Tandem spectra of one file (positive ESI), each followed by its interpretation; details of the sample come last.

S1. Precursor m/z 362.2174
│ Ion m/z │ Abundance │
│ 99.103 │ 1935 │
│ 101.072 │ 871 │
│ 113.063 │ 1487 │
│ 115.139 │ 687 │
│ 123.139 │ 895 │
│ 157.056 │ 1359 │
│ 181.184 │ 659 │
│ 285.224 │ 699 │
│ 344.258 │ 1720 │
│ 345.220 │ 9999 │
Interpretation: Ion formula C17H32NO7+; adduct and structure open. This scan alone may not settle the call. Some main peaks are unassigned, so the spectrum may be mixed. Observed at 2.0 min.

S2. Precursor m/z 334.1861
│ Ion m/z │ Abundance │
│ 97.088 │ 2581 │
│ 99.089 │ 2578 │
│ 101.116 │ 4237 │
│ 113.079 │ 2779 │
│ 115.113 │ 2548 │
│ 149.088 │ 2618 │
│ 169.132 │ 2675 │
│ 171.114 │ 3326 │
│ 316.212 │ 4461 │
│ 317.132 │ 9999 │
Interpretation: Tentative composition C15H28NO7+. This scan alone may not settle the call. Some main peaks are unassigned, so the spectrum may be mixed. Observed at 2.0 min.

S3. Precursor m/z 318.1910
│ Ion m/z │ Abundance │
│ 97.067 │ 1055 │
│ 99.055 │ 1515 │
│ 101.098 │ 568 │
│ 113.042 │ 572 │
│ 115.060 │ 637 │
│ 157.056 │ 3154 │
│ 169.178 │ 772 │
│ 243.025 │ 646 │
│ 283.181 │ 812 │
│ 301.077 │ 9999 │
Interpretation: Ion formula C15H28NO6+; adduct and structure open. This scan alone may not settle the call. Some main peaks are unassigned, so the spectrum may be mixed. Observed at 2.0 min.

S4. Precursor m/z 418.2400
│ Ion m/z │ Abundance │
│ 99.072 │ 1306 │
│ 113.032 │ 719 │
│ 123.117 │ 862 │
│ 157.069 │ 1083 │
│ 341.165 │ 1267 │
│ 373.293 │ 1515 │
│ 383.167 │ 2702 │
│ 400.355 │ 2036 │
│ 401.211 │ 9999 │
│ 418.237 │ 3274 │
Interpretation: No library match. No confident formula. Small ions: 123.117 C9H15+. Observed at 2.3 min.

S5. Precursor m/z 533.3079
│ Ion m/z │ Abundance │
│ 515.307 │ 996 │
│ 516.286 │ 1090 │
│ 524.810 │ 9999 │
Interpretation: Tentative composition C28H46NaO8+. This scan alone may not settle the call. Some main peaks are unassigned, so the spectrum may be mixed. Observed at 2.3 min.

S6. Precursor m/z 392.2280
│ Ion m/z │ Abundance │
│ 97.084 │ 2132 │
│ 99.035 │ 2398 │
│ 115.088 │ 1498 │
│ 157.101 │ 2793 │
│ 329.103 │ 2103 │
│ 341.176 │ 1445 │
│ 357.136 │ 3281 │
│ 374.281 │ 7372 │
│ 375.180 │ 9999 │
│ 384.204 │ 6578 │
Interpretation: Tentative composition C18H34NO8+. This scan alone may not settle the call. Some main peaks are unassigned, so the spectrum may be mixed. Observed at 2.3 min.

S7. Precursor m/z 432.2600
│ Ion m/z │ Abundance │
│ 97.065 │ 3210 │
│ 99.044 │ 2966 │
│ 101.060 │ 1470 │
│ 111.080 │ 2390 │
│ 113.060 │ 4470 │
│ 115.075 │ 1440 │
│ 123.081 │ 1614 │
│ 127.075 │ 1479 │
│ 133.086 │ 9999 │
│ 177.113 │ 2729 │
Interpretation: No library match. Candidate ion formulas, none certain: C21H38NO8+, score 0.50. Small ions: 133.086 C6H13O3+, 123.081 C8H11O+, 115.075 C6H11O2+, 113.060 C6H9O2+, 111.080 C7H11O+, 101.060 C5H9O2+, 99.044 C5H7O2+, 97.065 C6H9O+. Observed at 2.3 min.

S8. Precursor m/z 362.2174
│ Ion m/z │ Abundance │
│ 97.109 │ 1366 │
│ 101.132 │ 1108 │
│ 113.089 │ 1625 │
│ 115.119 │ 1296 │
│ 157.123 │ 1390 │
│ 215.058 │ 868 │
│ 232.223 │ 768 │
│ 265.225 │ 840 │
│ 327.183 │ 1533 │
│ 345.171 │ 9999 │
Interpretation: Ion formula C17H32NO7+; adduct and structure open. This scan alone may not settle the call. Observed at 2.4 min.

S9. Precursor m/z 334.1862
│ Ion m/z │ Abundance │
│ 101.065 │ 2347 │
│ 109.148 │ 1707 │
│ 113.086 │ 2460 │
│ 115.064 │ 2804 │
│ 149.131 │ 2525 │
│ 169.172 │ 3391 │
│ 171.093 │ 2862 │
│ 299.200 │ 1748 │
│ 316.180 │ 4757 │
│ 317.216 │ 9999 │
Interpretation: Tentative composition C15H28NO7+. This scan alone may not settle the call. Some main peaks are unassigned, so the spectrum may be mixed. Observed at 2.4 min.

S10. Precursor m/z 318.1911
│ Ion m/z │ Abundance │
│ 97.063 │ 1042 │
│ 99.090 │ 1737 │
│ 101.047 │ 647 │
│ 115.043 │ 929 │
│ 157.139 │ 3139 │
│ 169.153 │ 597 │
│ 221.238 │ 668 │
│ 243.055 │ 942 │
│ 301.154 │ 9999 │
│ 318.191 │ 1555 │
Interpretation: Ion formula C15H28NO6+; adduct and structure open. This scan alone may not settle the call. Observed at 2.4 min.

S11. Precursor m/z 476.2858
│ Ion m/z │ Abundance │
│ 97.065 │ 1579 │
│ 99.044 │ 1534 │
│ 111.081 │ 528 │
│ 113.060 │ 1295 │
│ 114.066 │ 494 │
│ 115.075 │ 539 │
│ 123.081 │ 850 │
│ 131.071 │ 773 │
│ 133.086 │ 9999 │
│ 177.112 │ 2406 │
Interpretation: Tentative composition C23H42NO9+. Confidence 0.75. Observed at 2.4 min.
Assigned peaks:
- 177.112: C8H17O4+
- 133.086: C6H13O3+
- 131.071: C6H11O3+
- 123.081: C8H11O+
- 115.075: C6H11O2+
- 113.060: C6H9O2+
- 111.081: C7H11O+
- 99.044: C5H7O2+
- 97.065: C6H9O+

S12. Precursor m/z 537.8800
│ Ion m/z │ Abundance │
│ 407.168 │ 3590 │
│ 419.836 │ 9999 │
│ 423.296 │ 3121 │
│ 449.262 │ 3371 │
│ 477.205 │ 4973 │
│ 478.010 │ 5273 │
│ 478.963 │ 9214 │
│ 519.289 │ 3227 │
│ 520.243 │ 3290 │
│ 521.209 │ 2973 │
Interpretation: Reads as inorganic or metal-containing ion. This scan alone may not settle the call. Confidence 0.78. Observed at 2.6 min.

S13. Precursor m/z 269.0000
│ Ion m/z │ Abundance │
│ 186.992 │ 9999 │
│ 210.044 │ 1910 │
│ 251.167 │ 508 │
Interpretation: Tentative composition C10H7Cl2N4O+. This scan alone may not settle the call. Observed at 2.6 min.

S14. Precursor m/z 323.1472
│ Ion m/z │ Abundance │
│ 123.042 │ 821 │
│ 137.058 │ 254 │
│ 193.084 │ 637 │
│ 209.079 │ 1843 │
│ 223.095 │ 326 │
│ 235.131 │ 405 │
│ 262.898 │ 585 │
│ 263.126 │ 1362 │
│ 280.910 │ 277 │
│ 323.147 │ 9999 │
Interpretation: C15H24NaO6+; most likely C15H24O6 as [M+Na]+. No structure assigned. Confidence 0.75. Observed at 2.7 min.
Assigned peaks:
- 323.147: C15H24NaO6+ (precursor)
- 263.126: C13H20NaO4+ (C2H4O2 lost)
- 235.131: C12H20NaO3+ (C3H4O3 lost)
- 223.095: C10H16NaO4+
- 209.079: C9H14NaO4+
- 193.084: C9H14NaO3+
- 137.058: C6H10NaO2+
- 123.042: C5H8NaO2+

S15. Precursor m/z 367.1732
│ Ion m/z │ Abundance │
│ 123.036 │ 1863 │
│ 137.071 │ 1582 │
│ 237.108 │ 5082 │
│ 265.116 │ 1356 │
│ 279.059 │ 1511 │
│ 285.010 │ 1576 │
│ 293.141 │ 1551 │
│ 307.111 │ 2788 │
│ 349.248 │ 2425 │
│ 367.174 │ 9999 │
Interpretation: Tentative composition C17H28NaO7+. This scan alone may not settle the call. Observed at 2.7 min.

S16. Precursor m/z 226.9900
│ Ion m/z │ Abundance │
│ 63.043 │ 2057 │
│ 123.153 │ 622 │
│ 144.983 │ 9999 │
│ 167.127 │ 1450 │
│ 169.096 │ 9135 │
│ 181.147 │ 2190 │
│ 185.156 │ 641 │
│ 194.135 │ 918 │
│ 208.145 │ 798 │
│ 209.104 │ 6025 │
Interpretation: Reads as inorganic or metal-containing ion. This scan alone may not settle the call. Confidence 0.78. Observed at 2.7 min.

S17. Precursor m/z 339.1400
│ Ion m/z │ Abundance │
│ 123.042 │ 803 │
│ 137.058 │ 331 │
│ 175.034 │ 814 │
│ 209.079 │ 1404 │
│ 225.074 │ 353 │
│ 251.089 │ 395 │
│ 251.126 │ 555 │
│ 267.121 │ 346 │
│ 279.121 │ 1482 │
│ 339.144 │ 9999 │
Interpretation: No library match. No confident formula. Observed at 2.8 min.

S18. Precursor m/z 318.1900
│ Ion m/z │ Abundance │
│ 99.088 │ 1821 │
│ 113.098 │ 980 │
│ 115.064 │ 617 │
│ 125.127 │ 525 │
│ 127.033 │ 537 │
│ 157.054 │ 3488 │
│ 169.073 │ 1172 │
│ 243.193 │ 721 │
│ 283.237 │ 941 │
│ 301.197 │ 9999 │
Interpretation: Ion formula C15H28NO6+; adduct and structure open. This scan alone may not settle the call. Some main peaks are unassigned, so the spectrum may be mixed. Observed at 2.9 min.

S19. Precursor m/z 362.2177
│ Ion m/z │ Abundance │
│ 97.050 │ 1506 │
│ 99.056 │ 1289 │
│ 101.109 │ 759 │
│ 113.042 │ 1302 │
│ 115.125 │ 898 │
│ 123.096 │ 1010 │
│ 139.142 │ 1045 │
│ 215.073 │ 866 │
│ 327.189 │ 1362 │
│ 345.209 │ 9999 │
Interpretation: Tentative composition C17H32NO7+. This scan alone may not settle the call. Some main peaks are unassigned, so the spectrum may be mixed. Observed at 3.0 min.

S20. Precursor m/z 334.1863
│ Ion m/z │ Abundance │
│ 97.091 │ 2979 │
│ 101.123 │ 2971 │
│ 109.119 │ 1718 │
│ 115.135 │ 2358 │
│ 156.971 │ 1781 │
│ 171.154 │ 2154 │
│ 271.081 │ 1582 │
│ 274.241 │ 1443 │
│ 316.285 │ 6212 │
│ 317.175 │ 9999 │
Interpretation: Ion formula C15H28NO7+; adduct and structure open. This scan alone may not settle the call. Some main peaks are unassigned, so the spectrum may be mixed. Observed at 3.1 min.

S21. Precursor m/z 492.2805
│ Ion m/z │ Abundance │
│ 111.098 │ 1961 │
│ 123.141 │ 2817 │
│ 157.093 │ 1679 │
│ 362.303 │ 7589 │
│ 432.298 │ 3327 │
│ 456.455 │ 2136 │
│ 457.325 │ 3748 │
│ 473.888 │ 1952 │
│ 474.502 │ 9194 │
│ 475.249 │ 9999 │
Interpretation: Ion formula C23H42NO10+; adduct and structure open. This scan alone may not settle the call. Observed at 3.1 min.

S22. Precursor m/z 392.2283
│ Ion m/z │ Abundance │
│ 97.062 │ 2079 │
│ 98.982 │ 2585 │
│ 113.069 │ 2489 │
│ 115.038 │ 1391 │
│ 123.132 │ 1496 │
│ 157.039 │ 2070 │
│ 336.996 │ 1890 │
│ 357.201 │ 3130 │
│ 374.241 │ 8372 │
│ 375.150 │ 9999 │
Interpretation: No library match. No confident formula. Observed at 3.1 min.

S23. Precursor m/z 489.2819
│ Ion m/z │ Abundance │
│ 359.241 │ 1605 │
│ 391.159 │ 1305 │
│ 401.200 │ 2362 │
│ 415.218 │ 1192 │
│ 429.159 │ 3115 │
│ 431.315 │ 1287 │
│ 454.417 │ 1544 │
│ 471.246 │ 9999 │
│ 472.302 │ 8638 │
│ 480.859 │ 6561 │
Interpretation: Tentative composition C26H42NaO7+. This scan alone may not settle the call. Observed at 3.1 min.

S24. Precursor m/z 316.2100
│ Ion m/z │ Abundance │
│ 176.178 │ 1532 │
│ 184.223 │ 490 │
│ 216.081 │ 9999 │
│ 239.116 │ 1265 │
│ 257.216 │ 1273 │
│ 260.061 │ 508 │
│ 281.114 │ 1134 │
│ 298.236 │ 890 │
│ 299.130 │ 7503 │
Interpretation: Tentative composition C16H30NO5+. This scan alone may not settle the call. Observed at 3.2 min.

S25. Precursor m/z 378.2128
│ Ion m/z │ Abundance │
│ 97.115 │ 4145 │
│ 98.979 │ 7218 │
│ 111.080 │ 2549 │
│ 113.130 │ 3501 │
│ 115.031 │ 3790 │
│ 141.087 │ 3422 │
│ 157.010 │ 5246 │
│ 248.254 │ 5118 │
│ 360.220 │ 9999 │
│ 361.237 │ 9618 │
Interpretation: Tentative composition C17H32NO8+. This scan alone may not settle the call. Some main peaks are unassigned, so the spectrum may be mixed. Observed at 3.2 min.

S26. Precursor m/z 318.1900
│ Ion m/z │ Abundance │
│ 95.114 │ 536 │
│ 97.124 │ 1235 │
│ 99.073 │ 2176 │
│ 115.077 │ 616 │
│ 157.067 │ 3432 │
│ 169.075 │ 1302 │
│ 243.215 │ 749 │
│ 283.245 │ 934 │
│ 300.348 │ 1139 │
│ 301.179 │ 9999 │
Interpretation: Ion formula C15H28NO6+; adduct and structure open. This scan alone may not settle the call. Some main peaks are unassigned, so the spectrum may be mixed. Observed at 3.3 min.

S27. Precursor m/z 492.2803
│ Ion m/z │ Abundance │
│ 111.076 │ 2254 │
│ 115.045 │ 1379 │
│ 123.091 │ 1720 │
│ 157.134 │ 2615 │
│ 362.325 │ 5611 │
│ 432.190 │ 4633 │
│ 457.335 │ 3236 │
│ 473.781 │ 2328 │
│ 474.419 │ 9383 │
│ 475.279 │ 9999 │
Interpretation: Ion formula C23H42NO10+; adduct and structure open. This scan alone may not settle the call. Observed at 3.5 min.

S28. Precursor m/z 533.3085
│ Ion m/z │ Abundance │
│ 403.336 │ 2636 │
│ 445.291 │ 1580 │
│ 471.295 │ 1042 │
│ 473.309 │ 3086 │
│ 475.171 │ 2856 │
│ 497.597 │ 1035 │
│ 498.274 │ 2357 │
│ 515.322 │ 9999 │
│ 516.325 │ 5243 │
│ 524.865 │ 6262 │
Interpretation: Tentative composition C30H45O8+. This scan alone may not settle the call. Observed at 3.5 min.

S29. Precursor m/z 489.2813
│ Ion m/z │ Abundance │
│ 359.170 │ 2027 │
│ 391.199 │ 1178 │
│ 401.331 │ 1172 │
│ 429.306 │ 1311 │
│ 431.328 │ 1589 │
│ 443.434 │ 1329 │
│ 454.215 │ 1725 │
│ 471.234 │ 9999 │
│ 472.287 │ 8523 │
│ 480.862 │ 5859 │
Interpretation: Tentative composition C26H42NaO7+. This scan alone may not settle the call. Observed at 3.5 min.

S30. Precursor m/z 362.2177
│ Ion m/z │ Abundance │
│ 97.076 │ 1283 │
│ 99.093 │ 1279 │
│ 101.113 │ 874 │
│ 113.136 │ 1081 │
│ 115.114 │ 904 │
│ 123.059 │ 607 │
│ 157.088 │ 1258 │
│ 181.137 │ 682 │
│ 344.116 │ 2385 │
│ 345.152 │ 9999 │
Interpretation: Ion formula C17H32NO7+; adduct and structure open. This scan alone may not settle the call. Some main peaks are unassigned, so the spectrum may be mixed. Observed at 3.6 min.

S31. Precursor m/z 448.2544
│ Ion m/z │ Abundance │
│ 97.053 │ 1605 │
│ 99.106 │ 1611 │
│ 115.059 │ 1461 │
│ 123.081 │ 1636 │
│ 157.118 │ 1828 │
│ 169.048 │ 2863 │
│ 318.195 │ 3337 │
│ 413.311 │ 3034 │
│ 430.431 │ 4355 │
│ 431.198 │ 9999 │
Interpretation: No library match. No confident formula. Small ions: 123.081 C8H11O+. Observed at 3.8 min.

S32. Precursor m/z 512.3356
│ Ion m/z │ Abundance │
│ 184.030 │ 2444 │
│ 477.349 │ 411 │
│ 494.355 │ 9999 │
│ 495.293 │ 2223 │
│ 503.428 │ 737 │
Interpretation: Tentative composition C24H51NO8P+. This scan alone may not settle the call. Some main peaks are unassigned, so the spectrum may be mixed. Observed at 3.8 min.

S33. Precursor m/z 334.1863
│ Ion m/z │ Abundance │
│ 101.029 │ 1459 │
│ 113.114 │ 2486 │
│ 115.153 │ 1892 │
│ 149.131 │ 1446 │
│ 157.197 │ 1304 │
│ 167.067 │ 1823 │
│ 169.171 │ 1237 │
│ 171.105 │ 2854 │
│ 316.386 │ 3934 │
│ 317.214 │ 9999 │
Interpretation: Ion formula C15H28NO7+; adduct and structure open. This scan alone may not settle the call. Some main peaks are unassigned, so the spectrum may be mixed. Observed at 3.8 min.

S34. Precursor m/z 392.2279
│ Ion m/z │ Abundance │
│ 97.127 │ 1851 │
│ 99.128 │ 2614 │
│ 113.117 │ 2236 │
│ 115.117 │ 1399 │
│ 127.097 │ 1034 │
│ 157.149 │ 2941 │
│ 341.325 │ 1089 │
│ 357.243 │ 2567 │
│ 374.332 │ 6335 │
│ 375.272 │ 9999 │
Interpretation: Tentative composition C18H34NO8+. This scan alone may not settle the call. Some main peaks are unassigned, so the spectrum may be mixed. Observed at 3.9 min.

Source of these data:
Source: Homo sapiens
Mass spectrometer: LTQ Velos ETD
Material: blood plasma
Clinical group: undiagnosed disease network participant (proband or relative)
Method: LC-MS/MS lipidomics positive mode
Study: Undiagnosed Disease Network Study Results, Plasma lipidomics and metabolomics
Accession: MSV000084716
